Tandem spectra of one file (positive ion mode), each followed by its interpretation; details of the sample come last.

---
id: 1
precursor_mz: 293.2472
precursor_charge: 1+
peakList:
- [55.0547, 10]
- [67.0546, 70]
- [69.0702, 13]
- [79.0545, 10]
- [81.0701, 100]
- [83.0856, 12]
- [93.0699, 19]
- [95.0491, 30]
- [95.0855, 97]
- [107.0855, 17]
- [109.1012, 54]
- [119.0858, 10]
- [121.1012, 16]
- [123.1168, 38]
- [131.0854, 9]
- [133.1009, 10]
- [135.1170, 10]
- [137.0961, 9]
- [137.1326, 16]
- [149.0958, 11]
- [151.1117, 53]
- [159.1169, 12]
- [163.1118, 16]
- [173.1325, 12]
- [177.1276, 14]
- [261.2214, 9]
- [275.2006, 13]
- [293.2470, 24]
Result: A weak lead: FA 18:3 methyl ester, C19H32O2, [M+H]+. Observed at 7.2 min.
Peak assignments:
55.0547 C4H7+
67.0546 C5H7+
69.0702 C5H9+
79.0545 C6H7+
81.0701 C6H9+
83.0856 C6H11+
93.0699 C7H9+
95.0491 C6H7O+ loss of C13H26O
95.0855 C7H11+ loss of C12H22O2
107.0855 C8H11+ loss of C11H22O2
109.1012 C8H13+ loss of C11H20O2
119.0858 C9H11+ loss of C10H22O2
121.1012 C9H13+ loss of C10H20O2
123.1168 C9H15+ loss of C10H18O2
131.0854 C10H11+ loss of C9H22O2
133.1009 C10H13+ loss of C9H20O2
135.1170 C10H15+ loss of C9H18O2
137.0961 C9H13O+ loss of C10H20O
137.1326 C10H17+ loss of C9H16O2
149.0958 C10H13O+ loss of C9H20O
151.1117 C10H15O+ loss of C9H18O
159.1169 C12H15+ loss of C7H18O2
163.1118 C11H15O+ loss of C8H18O
177.1276 C12H17O+ loss of C7H16O
261.2214 C18H29O+ loss of CH4O
293.2470 C19H33O2+ precursor

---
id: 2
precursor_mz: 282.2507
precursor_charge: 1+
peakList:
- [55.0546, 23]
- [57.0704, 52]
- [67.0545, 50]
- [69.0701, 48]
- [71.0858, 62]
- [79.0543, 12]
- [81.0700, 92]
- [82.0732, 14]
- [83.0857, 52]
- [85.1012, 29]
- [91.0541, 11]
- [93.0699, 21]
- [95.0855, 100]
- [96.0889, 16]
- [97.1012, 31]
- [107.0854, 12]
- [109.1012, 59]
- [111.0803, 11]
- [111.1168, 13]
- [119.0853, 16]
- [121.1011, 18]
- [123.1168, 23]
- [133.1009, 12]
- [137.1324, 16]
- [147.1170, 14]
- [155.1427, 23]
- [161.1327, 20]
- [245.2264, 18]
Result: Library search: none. No formula scored well. By mass alone: 85.1012 C6H13+, 81.0700 C6H9+, 79.0543 C6H7+, 71.0858 C5H11+, 69.0701 C5H9+, 67.0545 C5H7+, 57.0704 C4H9+, 55.0546 C4H7+. Observed at 7.2 min.

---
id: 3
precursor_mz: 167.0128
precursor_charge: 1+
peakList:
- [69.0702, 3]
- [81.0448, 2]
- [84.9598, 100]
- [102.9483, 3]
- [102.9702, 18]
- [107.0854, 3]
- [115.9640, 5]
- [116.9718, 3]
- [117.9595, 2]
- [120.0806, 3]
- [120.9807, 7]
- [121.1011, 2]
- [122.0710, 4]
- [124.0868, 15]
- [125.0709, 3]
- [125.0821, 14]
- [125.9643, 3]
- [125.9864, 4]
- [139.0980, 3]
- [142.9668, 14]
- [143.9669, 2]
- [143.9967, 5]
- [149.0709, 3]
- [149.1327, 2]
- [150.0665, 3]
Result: Probably not a sample metabolite as such: calcium adduct ion, CaC5H7N2O2+. Observed at 7.2 min.

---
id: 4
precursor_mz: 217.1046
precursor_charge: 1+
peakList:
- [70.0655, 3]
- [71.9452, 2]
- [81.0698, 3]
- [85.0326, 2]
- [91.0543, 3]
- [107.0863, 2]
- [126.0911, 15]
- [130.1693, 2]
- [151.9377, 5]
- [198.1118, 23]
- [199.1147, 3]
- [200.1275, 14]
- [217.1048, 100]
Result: Reads as inorganic or metal-containing ion. A better scan would help confirm this. Observed at 7.1 min.

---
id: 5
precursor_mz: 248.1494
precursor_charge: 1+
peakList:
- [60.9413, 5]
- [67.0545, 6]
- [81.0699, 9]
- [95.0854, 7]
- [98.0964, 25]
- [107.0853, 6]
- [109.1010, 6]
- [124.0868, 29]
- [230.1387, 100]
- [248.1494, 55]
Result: Ion formula probably C11H22NO5+. This spectrum alone may not be enough to confirm it. Observed at 7.2 min.
Possible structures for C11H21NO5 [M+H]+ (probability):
13% OCC1OC(O)(CN2CCCCC2)C(O)C1O
6% 2-(piperidin-1-ylmethyl)oxane-2,3,4,5-tetrol, OC1COC(O)(CN2CCCCC2)C(O)C1O
3% OCC1(O)OC(CN2CCCCC2)C(O)C1O
78% none of these
Peak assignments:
67.0545 C5H7+ loss of C6H15NO5
81.0699 C6H9+ loss of C5H13NO5
95.0854 C7H11+ loss of C4H11NO5
98.0964 C6H12N+ loss of C5H10O5
107.0853 C8H11+ loss of C3H11NO5
109.1010 C8H13+ loss of C3H9NO5
230.1387 C11H20NO4+ loss of H2O
248.1494 C11H22NO5+ precursor

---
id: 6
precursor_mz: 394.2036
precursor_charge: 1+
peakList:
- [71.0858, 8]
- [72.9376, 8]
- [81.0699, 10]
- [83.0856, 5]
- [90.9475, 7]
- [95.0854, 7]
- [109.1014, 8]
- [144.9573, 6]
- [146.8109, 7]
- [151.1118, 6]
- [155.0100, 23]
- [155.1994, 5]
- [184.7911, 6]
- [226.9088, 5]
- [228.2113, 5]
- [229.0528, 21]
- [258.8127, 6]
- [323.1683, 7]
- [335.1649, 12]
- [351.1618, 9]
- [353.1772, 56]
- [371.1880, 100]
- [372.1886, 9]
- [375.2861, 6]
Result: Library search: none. No formula scored well. By mass alone: 151.1118 C10H15O+, 109.1014 C8H13+, 95.0854 C7H11+, 83.0856 C6H11+, 81.0699 C6H9+, 71.0858 C5H11+. Observed at 7.2 min.

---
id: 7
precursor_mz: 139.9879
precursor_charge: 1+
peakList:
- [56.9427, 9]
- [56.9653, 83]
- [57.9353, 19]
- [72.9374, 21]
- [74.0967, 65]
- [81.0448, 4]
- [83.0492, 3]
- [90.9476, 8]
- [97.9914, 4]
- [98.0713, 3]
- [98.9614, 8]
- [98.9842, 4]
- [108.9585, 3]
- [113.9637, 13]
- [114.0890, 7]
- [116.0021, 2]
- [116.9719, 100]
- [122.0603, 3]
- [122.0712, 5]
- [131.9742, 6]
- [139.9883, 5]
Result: Reads as inorganic or metal-containing ion. Observed at 7.0 min.

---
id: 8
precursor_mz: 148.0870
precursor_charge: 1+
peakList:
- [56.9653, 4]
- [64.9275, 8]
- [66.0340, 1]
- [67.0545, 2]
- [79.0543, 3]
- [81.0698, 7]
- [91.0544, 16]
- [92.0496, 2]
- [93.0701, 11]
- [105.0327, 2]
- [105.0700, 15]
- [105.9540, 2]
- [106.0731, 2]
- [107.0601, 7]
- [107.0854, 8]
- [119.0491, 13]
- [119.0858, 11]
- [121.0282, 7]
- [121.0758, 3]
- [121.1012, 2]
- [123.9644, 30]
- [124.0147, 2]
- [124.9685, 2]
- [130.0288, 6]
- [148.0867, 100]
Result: C8H10N3+; most likely C8H9N3 as [M+H]+. No structure assigned. Observed at 7.2 min.

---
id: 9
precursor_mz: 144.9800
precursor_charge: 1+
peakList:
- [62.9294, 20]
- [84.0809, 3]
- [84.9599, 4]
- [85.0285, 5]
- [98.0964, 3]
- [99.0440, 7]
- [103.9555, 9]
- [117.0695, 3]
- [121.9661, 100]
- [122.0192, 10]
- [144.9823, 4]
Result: Reads as inorganic or metal-containing ion. Observed at 7.0 min.

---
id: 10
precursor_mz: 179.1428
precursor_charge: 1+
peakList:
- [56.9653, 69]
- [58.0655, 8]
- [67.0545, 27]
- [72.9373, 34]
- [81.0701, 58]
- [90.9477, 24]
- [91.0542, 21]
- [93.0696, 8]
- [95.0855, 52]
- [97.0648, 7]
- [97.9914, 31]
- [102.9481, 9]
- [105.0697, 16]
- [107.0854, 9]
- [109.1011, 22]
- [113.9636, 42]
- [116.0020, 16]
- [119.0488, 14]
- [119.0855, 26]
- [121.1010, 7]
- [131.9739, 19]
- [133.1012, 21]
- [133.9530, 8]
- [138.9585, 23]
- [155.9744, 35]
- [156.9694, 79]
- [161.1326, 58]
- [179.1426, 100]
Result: C12H19O+; most likely C12H18O as [M+H]+. No structure assigned. Observed at 7.3 min.

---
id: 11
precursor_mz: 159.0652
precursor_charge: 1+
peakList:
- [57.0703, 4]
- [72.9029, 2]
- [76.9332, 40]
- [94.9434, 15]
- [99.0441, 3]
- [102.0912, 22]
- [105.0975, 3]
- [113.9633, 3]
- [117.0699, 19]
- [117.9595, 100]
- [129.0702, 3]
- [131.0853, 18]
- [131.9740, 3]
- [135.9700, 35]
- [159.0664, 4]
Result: Reads as inorganic or metal-containing ion. A better scan would help confirm this. Observed at 7.0 min.

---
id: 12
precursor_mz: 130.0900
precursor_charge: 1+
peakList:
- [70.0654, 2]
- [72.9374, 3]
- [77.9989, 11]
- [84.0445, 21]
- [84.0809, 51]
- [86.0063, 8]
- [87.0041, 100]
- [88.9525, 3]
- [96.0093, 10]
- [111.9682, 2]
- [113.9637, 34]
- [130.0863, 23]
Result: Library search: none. No formula scored well. Observed at 7.1 min.

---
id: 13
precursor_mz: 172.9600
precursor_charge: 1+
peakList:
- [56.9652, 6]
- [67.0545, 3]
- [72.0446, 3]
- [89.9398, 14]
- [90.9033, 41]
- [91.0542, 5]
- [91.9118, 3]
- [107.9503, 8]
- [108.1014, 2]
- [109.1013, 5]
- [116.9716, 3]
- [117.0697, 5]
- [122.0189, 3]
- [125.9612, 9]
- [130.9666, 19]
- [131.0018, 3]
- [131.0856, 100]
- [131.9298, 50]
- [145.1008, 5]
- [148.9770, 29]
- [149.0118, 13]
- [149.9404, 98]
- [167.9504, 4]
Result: Reads as inorganic or metal-containing ion. Observed at 7.0 min.

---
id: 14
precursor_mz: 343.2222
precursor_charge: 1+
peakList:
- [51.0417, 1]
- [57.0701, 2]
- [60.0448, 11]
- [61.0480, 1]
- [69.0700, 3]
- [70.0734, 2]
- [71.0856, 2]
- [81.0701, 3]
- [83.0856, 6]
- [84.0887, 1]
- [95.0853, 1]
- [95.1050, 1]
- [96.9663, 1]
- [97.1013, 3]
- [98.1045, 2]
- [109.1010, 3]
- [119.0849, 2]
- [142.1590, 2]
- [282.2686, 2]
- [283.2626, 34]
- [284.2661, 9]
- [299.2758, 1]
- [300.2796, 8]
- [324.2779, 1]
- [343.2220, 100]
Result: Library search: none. No formula scored well. By mass alone: 142.1590 C9H20N+, 119.0849 C9H11+, 109.1010 C8H13+, 97.1013 C7H13+, 83.0856 C6H11+, 81.0701 C6H9+, 71.0856 C5H11+, 69.0700 C5H9+, 60.0448 C2H6NO+. Observed at 7.2 min.

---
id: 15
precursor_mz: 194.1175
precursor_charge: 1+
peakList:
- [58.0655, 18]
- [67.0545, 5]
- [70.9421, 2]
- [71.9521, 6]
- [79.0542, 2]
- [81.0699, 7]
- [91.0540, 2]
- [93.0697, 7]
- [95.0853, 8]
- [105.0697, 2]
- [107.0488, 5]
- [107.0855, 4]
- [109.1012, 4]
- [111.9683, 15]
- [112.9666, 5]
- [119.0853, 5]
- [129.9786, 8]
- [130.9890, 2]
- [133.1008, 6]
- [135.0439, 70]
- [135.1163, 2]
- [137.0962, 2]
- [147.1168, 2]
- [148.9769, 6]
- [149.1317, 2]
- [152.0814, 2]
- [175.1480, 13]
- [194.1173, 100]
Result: C11H16NO2+; most likely C11H15NO2 as [M+H]+. No structure assigned. Observed at 7.2 min.
Peak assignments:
58.0655 C3H8N+ loss of C8H8O2
67.0545 C5H7+ loss of C6H9NO2
81.0699 C6H9+ loss of C5H7NO2
93.0697 C7H9+ loss of C4H7NO2
95.0853 C7H11+ loss of C4H5NO2
107.0488 C7H7O+ loss of C4H9NO
107.0855 C8H11+ loss of C3H5NO2
109.1012 C8H13+ loss of C3H3NO2
119.0853 C9H11+ loss of C2H5NO2
133.1008 C10H13+ loss of CH3NO2
135.0439 C8H7O2+ loss of C3H9N
194.1173 C11H16NO2+ precursor

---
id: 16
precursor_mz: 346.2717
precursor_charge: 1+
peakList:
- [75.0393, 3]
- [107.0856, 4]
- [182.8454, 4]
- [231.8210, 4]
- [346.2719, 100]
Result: Ion formula C20H37NNaO2+; adduct and structure open. Another ion of the same compound would help confirm this. Observed at 7.0 min.

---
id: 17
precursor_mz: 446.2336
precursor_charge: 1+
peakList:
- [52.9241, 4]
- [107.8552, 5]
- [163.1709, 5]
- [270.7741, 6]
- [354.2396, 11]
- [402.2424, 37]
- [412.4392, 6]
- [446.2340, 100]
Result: Ion formula probably C23H37NNaO4S+. A better scan would help confirm this. Observed at 7.1 min.
Peak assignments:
354.2396 C21H33NNaO2+ loss of C2H4O2S
402.2424 C22H37NNaO2S+ loss of CO2
446.2340 C23H37NNaO4S+ precursor

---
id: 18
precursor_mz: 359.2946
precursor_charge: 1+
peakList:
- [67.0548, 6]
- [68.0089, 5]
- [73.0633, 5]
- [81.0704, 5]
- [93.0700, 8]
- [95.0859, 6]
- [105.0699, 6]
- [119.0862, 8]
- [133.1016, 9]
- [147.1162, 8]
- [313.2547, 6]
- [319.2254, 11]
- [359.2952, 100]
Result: Ion formula probably C24H39O2+. Another ion of the same compound would help confirm this. Observed at 7.1 min.
Peak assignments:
67.0548 C5H7+
81.0704 C6H9+
93.0700 C7H9+
95.0859 C7H11+
105.0699 C8H9+
119.0862 C9H11+
133.1016 C10H13+
147.1162 C11H15+
359.2952 C24H39O2+ precursor

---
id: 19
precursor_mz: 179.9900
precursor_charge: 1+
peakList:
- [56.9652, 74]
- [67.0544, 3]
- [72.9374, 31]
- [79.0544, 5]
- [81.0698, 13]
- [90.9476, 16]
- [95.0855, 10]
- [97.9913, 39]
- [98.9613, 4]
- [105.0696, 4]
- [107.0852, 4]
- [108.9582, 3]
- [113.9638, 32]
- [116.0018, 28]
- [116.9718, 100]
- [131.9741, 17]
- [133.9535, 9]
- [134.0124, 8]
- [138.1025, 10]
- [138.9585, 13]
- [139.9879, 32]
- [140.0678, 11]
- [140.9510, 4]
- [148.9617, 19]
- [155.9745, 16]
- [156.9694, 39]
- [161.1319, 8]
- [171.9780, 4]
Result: Reads as inorganic or metal-containing ion. Observed at 7.2 min.

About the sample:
Source given for the study: C57BL/6N
Acquired on: Q Exactive
Preparation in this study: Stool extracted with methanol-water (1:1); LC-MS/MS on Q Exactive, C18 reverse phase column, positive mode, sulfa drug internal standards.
Extract: methanol-water (1:1)
Material: control food
Latitude and longitude as deposited: 42.06 N, 87.67 W
Time: necropsy
Method: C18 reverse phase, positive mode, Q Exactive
Study: ONR Primary - Stool
